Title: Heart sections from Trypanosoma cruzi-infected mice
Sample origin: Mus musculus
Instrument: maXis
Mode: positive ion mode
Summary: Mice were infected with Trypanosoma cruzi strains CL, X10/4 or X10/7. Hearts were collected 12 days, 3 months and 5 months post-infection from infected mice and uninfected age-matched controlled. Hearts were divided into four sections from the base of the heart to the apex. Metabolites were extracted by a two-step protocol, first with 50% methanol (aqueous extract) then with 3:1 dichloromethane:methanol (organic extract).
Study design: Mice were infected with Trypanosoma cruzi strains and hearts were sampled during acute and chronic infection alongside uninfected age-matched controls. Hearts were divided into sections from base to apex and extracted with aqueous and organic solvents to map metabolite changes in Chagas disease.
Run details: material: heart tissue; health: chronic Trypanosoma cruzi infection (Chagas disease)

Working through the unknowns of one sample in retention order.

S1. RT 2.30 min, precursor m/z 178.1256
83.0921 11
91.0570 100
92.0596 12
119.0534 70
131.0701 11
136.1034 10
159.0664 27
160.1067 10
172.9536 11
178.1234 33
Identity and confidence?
Ranked ion formulas (unconfirmed): C8H20NOS+, score 0.20. Precursor loses C3H9N to 119.0534.

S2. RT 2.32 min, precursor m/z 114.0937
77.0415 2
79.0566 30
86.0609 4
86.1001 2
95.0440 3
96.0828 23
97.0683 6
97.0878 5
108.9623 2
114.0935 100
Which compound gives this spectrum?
Precursor loses NH3 to 97.0683, H2O to 96.0828, H2O + NH3 to 79.0566. Fragments with one fitting formula: 86.0609 C4H8NO+.

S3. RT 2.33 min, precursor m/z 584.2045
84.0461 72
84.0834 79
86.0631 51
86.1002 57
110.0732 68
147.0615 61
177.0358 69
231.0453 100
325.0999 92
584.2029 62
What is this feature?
Ion C21H38N5O10S2+, likely [M+H]+ of C21H37N5O10S2; structure open. This scan alone may not settle the call. Confidence 0.81.
Structure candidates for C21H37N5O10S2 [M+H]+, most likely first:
  CC(C)(CO)C(O)C(=O)NCCC(=O)NCCSSCC(NC(=O)CCC(N)C(=O)O)C(=O)NCC(=O)O (in silico) 0.16
  other 0.84

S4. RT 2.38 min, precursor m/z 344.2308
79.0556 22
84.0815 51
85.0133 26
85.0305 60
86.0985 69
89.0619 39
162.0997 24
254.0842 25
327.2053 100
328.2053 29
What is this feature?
Ion formula probably C14H34NO8+. This scan alone may not settle the call. Much of the strong signal is not assigned to this ion.

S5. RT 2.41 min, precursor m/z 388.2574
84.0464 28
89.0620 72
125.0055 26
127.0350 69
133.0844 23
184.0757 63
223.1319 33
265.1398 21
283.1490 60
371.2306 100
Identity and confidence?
Precursor loses NH3 to 371.2306.

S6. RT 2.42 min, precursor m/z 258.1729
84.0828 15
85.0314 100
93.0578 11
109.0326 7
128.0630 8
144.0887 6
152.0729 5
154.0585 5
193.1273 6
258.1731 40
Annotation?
Ion formula probably C13H24NO4+. This scan alone may not settle the call. Much of the strong signal is not assigned to this ion.

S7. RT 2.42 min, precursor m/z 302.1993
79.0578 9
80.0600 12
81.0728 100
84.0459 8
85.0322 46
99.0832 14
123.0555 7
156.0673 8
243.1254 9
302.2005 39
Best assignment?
Ion formula probably C15H28NO5+. This scan alone may not settle the call. Much of the strong signal is not assigned to this ion.

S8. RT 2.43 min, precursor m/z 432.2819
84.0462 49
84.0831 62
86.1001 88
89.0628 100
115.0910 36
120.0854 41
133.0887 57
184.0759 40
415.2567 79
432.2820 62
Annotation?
Precursor loses NH3 to 415.2567.
